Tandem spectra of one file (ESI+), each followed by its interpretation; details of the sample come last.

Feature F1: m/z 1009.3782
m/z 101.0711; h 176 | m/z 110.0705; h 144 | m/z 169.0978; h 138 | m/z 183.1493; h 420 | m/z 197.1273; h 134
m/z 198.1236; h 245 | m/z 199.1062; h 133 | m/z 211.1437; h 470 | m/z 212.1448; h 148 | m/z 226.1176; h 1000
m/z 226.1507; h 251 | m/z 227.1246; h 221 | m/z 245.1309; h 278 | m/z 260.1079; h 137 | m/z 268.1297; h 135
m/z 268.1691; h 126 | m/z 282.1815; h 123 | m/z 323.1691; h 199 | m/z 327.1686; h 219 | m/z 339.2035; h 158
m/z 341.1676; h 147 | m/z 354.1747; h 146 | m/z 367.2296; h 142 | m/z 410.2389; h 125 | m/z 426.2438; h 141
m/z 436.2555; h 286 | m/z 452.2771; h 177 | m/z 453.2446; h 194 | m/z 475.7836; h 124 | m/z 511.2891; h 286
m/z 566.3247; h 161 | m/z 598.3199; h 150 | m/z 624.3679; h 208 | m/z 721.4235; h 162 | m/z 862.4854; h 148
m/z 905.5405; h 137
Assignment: Low-mass fragments fit 110.0705 C5H8N3+, 101.0711 C4H9N2O+. Observed at 306 s.

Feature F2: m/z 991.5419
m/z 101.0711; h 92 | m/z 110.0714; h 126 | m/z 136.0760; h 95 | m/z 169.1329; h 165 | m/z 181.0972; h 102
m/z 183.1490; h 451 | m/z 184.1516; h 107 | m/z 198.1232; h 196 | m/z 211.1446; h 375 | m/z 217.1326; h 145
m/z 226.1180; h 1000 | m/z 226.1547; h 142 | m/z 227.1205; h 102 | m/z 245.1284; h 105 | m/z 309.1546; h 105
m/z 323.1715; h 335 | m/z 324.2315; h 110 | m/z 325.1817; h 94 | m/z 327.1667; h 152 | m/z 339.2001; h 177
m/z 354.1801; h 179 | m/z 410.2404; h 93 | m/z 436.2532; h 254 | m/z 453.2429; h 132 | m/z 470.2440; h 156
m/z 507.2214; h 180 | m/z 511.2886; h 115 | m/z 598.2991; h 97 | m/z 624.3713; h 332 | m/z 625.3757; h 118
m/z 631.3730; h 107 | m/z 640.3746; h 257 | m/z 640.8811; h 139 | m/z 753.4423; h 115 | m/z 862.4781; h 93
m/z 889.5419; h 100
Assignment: Low-mass fragments fit 136.0760 C8H10NO+, 101.0711 C4H9N2O+. Observed at 304 s.

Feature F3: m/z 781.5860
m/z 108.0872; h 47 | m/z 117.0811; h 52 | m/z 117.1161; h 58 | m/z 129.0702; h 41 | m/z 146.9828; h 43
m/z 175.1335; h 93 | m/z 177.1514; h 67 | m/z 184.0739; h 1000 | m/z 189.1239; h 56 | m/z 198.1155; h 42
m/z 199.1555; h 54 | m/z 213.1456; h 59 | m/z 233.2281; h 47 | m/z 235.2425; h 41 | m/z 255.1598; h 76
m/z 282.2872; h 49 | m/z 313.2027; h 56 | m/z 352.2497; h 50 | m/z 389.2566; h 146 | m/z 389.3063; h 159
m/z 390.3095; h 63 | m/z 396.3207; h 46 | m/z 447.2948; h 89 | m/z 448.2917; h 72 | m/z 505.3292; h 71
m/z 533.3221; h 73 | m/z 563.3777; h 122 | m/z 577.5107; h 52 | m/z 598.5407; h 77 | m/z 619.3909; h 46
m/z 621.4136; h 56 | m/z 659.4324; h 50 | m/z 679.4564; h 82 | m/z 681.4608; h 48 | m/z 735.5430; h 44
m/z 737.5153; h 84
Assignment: Best ion formula, uncertain: C44H82N2O7P+. This ion alone may not settle the call. Observed at 578 s.
Peak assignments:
- 129.0702: C10H9+
- 175.1335: C9H19O3+
- 184.0739: C5H15NO4P+
- 189.1239: C8H17N2O3+
- 235.2425: C17H31+
- 255.1598: C14H23O4+
- 505.3292: C26H50O7P+
- 681.4608: C37H66N2O7P+ loss of C7H16
- 735.5430: C42H76N2O6P+ loss of C2H6O

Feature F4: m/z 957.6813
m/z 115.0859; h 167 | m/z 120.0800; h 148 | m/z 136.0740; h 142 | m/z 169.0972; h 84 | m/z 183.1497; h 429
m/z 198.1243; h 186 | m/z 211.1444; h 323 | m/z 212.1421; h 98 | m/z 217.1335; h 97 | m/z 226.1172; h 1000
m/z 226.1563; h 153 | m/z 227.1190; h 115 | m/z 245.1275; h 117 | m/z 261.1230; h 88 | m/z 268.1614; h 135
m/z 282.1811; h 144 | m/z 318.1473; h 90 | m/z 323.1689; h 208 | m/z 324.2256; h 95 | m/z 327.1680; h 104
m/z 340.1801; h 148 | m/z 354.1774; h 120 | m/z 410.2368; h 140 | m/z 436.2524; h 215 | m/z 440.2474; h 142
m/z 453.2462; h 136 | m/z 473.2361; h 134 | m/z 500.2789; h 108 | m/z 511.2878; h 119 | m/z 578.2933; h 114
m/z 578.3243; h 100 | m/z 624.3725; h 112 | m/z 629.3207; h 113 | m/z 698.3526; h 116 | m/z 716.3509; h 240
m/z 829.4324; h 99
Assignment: Low-mass fragments fit 120.0800 C8H10N+, 115.0859 C5H11N2O+. Observed at 302 s.

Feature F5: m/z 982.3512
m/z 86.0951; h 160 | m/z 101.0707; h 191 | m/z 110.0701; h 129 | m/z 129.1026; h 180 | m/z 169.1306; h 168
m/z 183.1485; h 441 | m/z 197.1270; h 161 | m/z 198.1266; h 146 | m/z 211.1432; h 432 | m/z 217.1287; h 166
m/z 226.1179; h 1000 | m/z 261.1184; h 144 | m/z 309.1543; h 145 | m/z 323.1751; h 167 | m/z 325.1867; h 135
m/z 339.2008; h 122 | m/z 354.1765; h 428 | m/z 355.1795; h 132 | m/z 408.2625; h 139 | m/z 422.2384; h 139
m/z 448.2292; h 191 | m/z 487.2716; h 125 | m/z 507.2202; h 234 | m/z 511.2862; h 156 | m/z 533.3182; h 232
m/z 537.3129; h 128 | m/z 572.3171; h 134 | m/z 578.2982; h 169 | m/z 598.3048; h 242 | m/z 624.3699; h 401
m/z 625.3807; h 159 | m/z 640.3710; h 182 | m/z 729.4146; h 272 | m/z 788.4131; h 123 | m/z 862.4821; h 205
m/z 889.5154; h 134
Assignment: Low-mass fragments fit 129.1026 C6H13N2O+, 101.0707 C4H9N2O+. Observed at 302 s.

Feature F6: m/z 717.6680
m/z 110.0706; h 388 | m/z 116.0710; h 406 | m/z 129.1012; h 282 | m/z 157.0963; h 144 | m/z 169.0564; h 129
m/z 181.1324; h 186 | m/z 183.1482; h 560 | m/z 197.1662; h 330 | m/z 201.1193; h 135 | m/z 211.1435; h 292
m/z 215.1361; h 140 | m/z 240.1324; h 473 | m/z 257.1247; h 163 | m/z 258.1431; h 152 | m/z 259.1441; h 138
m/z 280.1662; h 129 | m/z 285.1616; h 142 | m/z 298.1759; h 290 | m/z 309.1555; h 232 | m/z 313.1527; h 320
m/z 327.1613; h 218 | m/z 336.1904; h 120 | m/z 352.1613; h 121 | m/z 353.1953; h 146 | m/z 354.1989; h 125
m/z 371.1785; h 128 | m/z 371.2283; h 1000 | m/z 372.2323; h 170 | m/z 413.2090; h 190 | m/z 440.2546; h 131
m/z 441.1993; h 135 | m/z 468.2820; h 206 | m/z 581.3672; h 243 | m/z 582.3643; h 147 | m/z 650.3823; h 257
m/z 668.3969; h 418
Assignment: Low-mass fragments fit 116.0710 C5H10NO2+, 110.0706 C5H8N3+. Possible markers: 110.0706 (histidine immonium). Observed at 201 s.

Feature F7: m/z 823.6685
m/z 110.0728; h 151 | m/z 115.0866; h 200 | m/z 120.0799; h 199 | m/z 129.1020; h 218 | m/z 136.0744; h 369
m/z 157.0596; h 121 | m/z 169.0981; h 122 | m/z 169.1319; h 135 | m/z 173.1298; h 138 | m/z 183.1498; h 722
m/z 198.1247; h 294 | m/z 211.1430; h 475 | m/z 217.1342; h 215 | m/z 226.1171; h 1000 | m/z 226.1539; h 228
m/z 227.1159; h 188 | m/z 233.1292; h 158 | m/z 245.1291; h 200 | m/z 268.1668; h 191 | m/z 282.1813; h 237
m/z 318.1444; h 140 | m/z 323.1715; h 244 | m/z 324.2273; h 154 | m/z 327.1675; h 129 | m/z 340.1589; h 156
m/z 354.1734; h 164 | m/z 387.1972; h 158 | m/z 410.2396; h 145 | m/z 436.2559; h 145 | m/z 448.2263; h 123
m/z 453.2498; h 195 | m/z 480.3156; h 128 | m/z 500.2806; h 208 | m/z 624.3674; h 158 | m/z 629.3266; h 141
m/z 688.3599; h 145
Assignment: Low-mass fragments fit 129.1020 C6H13N2O+, 120.0799 C8H10N+, 115.0866 C5H11N2O+. Possible markers: 120.0799 (phenylalanine immonium). Observed at 299 s.

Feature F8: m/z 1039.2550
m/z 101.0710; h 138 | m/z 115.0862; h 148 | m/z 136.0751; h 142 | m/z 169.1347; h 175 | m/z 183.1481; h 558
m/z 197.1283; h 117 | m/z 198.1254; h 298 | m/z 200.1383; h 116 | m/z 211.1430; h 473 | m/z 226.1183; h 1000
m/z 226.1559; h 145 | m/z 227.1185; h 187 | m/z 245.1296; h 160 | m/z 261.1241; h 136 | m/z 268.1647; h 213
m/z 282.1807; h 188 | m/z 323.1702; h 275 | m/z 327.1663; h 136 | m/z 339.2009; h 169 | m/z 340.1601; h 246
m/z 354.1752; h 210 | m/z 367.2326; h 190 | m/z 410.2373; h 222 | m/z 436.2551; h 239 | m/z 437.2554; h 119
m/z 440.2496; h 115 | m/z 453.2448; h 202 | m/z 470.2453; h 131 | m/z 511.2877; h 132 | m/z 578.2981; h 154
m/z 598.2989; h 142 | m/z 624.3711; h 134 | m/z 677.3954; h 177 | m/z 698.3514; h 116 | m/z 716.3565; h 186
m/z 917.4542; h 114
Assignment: Low-mass fragments fit 115.0862 C5H11N2O+, 101.0710 C4H9N2O+. Observed at 300 s.

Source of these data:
Species: Homo sapiens
Mass spectrometer: maXis
Study design: Untargeted LC-MS/MS metabolomics of human breast milk samples from healthy donors, extracted with methanol-water and run in plates alongside solvent blanks. The deposit is a sample collection without an intervention or group comparison.
Clinical group: healthy
Extract: methanol-water (4:1)
Method: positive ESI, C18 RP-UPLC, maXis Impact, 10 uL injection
Material: breast milk
Accession: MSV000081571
